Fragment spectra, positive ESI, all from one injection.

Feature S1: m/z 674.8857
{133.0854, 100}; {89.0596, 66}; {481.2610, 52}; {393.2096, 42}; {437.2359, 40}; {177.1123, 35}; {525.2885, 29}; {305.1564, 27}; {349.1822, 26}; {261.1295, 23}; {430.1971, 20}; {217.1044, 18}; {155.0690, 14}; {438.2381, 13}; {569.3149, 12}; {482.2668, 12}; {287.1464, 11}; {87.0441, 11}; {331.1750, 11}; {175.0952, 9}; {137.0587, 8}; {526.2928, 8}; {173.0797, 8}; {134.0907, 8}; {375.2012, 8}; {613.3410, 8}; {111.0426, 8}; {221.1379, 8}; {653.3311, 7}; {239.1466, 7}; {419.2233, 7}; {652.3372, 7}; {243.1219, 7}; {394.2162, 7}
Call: Fragments with one fitting formula: 133.0854 C6H13O3+, 89.0596 C4H9O2+, 87.0441 C4H7O2+. Possible markers: 133.0854 (polyethylene glycol unit), 89.0596 (polyethylene glycol unit). Observed at 3.9 min.

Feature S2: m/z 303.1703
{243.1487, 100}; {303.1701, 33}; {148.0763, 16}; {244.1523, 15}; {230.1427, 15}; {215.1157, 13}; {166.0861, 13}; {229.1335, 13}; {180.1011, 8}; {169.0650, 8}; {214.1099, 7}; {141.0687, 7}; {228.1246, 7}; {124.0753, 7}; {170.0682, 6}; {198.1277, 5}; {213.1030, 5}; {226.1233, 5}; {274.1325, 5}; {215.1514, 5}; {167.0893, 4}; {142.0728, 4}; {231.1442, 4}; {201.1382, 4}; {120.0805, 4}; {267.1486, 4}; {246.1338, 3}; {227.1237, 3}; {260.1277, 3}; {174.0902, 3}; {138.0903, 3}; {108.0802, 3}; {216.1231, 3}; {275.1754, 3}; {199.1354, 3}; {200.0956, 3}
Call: [M+H]+ of C17H22N2O3; a weak lead is CCC1=C(C)C(=O)NC1=Cc1[nH]c(C)c(CCC(=O)O)c1C or something close to it. Class: Tetrapyrroles and derivatives. Observed at 4.8 min.
Chance of each structure for C17H22N2O3 [M+H]+: CCC1=C(C)C(=O)NC1=Cc1[nH]c(C)c(CCC(=O)O)c1C, p=0.10; CCC1=C(CC)C(=Cc2[nH]cc(CCC(=O)O)c2C)NC1=O, p=0.04; CCC1=C(C)C(=O)NC1=Cc1cc(C)c(CCCC(=O)O)[nH]1, p=0.03; none of these, p=0.83
Assigned peaks: m/z 124.0753 C7H10NO+; m/z 141.0687 C11H9+; m/z 148.0763 C9H10NO+; m/z 166.0861 C9H12NO2+; m/z 169.0650 C12H9O+; m/z 180.1011 C10H14NO2+; m/z 198.1277 C14H16N+; m/z 229.1335 C14H17N2O+ (C3H6O2 lost); m/z 243.1487 C15H19N2O+ (C2H4O2 lost); m/z 303.1701 precursor

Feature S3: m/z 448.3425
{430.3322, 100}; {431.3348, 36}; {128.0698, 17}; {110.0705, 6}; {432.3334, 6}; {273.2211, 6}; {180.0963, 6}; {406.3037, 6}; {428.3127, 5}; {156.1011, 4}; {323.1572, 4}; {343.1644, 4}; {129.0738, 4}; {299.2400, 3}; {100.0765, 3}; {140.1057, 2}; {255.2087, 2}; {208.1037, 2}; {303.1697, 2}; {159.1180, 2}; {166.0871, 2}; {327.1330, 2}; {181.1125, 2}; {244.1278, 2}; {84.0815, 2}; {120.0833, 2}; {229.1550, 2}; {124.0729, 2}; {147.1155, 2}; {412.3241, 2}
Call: The ion is C27H46NO4+. A better scan would help confirm this. Observed at 4.3 min.

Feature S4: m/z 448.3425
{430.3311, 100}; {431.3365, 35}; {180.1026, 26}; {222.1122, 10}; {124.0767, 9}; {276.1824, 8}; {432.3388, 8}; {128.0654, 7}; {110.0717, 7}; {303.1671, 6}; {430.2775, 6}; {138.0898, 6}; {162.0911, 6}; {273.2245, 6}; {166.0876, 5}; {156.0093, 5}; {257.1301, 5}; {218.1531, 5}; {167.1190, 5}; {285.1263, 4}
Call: Tentative composition C27H46NO4+. Observed at 4.1 min.
Assigned peaks: m/z 162.0911 C10H12NO+; m/z 180.1026 C10H14NO2+; m/z 218.1531 C14H20NO+; m/z 222.1122 C12H16NO3+; m/z 430.3311 C27H44NO3+ (H2O lost)

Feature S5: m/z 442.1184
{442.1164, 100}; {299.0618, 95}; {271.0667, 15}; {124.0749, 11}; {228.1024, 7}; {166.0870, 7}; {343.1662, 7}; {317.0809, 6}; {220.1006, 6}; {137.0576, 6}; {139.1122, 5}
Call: Likely Dolutegravir, CC1CCOC2Cn3cc(C(=O)NCc4ccc(F)cc4F)c(=O)c(O)c3C(=O)N12 (C20H19F2N3O5, [M+Na]+). A better scan would help confirm this. Observed at 4.6 min.
Chance of each structure for C20H19F2N3O5 [M+Na]+: Dolutegravir, CC1CCOC2Cn3cc(C(=O)NCc4ccc(F)cc4F)c(=O)c(O)c3C(=O)N12, p=0.76; CC1COC2Cn3cc(CC(=O)NCc4ccc(F)cc4F)c(=O)c(O)c3C(=O)N12, p=0.04; none of these, p=0.20
Assigned peaks: m/z 124.0749 C7H10NO+; m/z 137.0576 C6H10NaO2+; m/z 139.1122 C9H15O+; m/z 317.0809 C17H14FO5+; m/z 442.1164 precursor

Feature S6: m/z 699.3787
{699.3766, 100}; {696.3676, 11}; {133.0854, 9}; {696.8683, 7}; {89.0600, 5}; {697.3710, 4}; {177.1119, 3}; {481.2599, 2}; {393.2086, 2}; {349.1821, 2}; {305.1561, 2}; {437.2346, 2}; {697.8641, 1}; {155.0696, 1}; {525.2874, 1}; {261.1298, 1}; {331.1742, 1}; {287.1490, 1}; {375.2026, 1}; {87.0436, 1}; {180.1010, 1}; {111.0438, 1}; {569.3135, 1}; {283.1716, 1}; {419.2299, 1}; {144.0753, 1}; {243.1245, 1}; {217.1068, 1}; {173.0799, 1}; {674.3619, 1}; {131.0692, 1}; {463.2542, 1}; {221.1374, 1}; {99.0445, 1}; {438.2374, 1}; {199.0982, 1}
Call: Fragments with one fitting formula: 155.0696 C8H11O3+, 133.0854 C6H13O3+, 111.0438 C6H7O2+, 89.0600 C4H9O2+, 87.0436 C4H7O2+. Possible markers: 133.0854 (polyethylene glycol unit), 89.0600 (polyethylene glycol unit). Observed at 3.9 min.

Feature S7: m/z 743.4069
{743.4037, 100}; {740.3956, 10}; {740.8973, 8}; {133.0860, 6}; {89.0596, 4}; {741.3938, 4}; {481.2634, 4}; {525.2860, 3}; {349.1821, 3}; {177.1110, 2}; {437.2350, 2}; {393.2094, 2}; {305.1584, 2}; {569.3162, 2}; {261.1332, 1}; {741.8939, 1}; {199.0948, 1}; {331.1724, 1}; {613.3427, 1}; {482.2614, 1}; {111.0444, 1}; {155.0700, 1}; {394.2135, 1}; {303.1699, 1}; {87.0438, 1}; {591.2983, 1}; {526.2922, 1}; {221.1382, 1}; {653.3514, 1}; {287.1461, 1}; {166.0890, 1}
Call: Fragments with one fitting formula: 155.0700 C8H11O3+, 133.0860 C6H13O3+, 111.0444 C6H7O2+, 89.0596 C4H9O2+, 87.0438 C4H7O2+. Possible markers: 133.0860 (polyethylene glycol unit), 89.0596 (polyethylene glycol unit). Observed at 4.0 min.

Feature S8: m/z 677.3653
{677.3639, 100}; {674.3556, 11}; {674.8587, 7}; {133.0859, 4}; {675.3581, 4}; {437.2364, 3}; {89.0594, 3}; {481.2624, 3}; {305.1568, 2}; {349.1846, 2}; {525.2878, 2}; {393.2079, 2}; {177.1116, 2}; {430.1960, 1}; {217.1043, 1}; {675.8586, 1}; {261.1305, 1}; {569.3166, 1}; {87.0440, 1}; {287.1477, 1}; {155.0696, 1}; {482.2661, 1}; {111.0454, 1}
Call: Fragments with one fitting formula: 155.0696 C8H11O3+, 133.0859 C6H13O3+, 89.0594 C4H9O2+, 87.0440 C4H7O2+. Possible markers: 133.0859 (polyethylene glycol unit), 89.0594 (polyethylene glycol unit). Observed at 3.9 min.

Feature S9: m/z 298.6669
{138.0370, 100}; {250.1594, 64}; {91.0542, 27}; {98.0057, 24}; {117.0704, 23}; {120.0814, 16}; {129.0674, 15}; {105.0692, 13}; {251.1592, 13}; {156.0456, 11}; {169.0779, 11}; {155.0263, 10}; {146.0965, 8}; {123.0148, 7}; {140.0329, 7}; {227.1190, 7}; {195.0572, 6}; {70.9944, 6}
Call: Fragments with one fitting formula: 91.0542 C7H7+. Possible markers: 91.0542 (benzyl or tropylium). Observed at 4.4 min.

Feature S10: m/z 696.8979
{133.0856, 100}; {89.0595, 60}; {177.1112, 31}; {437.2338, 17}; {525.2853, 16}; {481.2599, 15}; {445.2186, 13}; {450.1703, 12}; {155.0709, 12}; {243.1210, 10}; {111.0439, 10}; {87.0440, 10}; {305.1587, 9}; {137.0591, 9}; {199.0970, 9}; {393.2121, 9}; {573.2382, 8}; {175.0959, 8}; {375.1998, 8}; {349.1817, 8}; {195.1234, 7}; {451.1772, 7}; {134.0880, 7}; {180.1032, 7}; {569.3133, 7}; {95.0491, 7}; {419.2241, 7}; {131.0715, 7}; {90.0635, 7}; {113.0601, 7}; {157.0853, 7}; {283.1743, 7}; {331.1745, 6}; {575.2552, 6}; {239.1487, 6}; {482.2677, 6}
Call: Fragments with one fitting formula: 157.0853 C8H13O3+, 133.0856 C6H13O3+, 111.0439 C6H7O2+, 95.0491 C6H7O+, 89.0595 C4H9O2+, 87.0440 C4H7O2+. Possible markers: 133.0856 (polyethylene glycol unit), 89.0595 (polyethylene glycol unit). Observed at 4.0 min.

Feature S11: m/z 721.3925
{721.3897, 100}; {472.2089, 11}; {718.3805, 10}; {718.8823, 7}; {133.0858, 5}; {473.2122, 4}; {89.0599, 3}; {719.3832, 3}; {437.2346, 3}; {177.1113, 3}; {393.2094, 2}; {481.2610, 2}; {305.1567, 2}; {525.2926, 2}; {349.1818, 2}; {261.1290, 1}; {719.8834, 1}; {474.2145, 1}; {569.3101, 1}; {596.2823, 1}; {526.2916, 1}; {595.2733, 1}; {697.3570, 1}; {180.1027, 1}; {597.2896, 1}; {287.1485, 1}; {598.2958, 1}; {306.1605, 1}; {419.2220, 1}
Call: Fragments with one fitting formula: 133.0858 C6H13O3+, 89.0599 C4H9O2+. Possible markers: 133.0858 (polyethylene glycol unit), 89.0599 (polyethylene glycol unit). Observed at 4.0 min.

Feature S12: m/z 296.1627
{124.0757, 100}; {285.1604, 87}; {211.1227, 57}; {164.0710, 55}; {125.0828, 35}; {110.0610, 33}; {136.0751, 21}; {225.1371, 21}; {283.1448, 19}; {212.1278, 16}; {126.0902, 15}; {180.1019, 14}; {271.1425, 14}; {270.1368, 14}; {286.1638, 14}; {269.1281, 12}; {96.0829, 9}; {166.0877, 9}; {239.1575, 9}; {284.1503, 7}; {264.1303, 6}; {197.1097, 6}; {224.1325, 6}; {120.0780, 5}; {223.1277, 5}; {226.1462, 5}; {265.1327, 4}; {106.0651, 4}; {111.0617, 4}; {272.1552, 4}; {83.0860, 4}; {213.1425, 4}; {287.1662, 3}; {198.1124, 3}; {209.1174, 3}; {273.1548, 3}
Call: Fragments with one fitting formula: 136.0751 C8H10NO+, 124.0757 C7H10NO+. Possible markers: 136.0751 (tyrosine immonium). Observed at 4.1 min.

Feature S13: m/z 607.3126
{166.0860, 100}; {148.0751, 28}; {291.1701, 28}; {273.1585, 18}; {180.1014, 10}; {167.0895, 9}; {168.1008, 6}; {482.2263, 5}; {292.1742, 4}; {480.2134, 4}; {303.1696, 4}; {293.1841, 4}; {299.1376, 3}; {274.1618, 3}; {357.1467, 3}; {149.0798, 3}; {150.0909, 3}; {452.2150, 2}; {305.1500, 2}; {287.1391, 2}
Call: C33H43N4O7+; most likely C33H42N4O7 as [M+H]+. No structure assigned. Observed at 4.7 min.
Assigned peaks: m/z 148.0751 C9H10NO+; m/z 166.0860 C9H12NO2+; m/z 168.1008 C9H14NO2+; m/z 180.1014 C10H14NO2+; m/z 273.1585 C16H21N2O2+; m/z 291.1701 C16H23N2O3+

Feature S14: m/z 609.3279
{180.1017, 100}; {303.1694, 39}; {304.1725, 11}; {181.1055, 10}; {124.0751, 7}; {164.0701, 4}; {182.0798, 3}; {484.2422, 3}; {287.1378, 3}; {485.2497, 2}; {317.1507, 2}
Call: C33H45N4O7+; most likely C33H44N4O7 as [M+H]+. No structure assigned. Class: Tetrapyrroles and derivatives. Observed at 4.4 min.
Chance of each structure for C33H44N4O7 [M+H]+: CCC1=C(C)C(Cc2[nH]c(Cc3[nH]c(CC4NC(=O)C(C)=C4CCO)c(C)c3CCC(=O)O)c(CCC(=O)O)c2C)NC1=O, p=0.30; CC=C1C(=O)NC(Cc2[nH]c(Cc3[nH]c(=CC4NC(=O)C(C)C4CC)c(=CO)c3CCC(=O)O)c(CCC(=O)O)c2C)C1C, p=0.04; CCC1C(=O)NC(Cc2[nH]c(Cc3[nH]c(C=C4NC(=O)C(C)C4CC)c(C)c3CCC(=O)O)c(CCC(=O)O)c2C)C1=CO, p=0.04; none of these, p=0.62
Assigned peaks: m/z 124.0751 C7H10NO+; m/z 180.1017 C10H14NO2+; m/z 303.1694 C17H23N2O3+

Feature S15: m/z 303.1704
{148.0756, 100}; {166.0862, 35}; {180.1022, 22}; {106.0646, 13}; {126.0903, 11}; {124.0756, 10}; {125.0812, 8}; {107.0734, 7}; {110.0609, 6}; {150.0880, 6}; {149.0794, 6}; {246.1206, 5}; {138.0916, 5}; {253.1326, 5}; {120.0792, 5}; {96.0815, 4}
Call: [M+H]+ of C17H22N2O3; a weak lead is trichostatin A, CC(C=CC(=O)NO)=CC(C)C(=O)c1ccc(N(C)C)cc1 or something close to it. Observed at 4.7 min.
Chance of each structure for C17H22N2O3 [M+H]+: trichostatin A, CC(C=CC(=O)NO)=CC(C)C(=O)c1ccc(N(C)C)cc1, p=0.23; C=CC1=C(C)C(Cc2[nH]cc(CCC(=O)OC)c2C)NC1=O, p=0.08; COCCc1cc(N)cc(Cc2cc(N)cc(C)c2O)c1O, p=0.05; none of these, p=0.64
Assigned peaks: m/z 96.0815 C6H10N+; m/z 106.0646 C7H8N+; m/z 124.0756 C7H10NO+; m/z 126.0903 C7H12NO+; m/z 138.0916 C8H12NO+; m/z 148.0756 C9H10NO+; m/z 166.0862 C9H12NO2+; m/z 180.1022 C10H14NO2+; m/z 253.1326 C16H17N2O+ (CH6O2 lost)

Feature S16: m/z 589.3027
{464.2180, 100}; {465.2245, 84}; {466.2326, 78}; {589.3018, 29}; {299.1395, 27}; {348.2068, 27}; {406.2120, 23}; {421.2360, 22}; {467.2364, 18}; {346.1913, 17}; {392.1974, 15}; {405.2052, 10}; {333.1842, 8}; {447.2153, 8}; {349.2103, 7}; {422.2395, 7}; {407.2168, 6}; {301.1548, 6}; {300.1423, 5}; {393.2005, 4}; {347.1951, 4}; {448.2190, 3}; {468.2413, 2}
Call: C33H41N4O6+; most likely C33H40N4O6 as [M+H]+. No structure assigned. Observed at 4.6 min.
Chance of each structure for C33H40N4O6 [M+H]+: CC=C1C(=CC2=NC(=Cc3[nH]c(CC4NC(=O)C(CC)=C4C)c(C)c3CCC(=O)O)C(CCC(=O)O)=C2C)NC(=O)C1C (in silico), p=0.13; none of these, p=0.87
Assigned peaks: m/z 299.1395 C17H19N2O3+; m/z 301.1548 C17H21N2O3+; m/z 333.1842 C23H25O2+; m/z 346.1913 C22H24N3O+; m/z 348.2068 C22H26N3O+; m/z 405.2052 C26H29O4+; m/z 406.2120 C24H28N3O3+; m/z 421.2360 C27H33O4+; m/z 447.2153 C28H31O5+; m/z 464.2180 C26H30N3O5+; m/z 465.2245 C26H31N3O5+•; m/z 466.2326 C26H32N3O5+; m/z 589.3018 precursor

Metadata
Organism: Homo sapiens
Acquired on: maXis
Preparation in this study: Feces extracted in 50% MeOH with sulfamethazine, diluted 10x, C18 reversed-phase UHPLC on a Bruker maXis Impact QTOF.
This injection: material: feces; clinical group: HIV infection with opioid and methamphetamine addiction; method: C18 RP-UHPLC, Bruker maXis Impact; extract: 50% methanol
Study: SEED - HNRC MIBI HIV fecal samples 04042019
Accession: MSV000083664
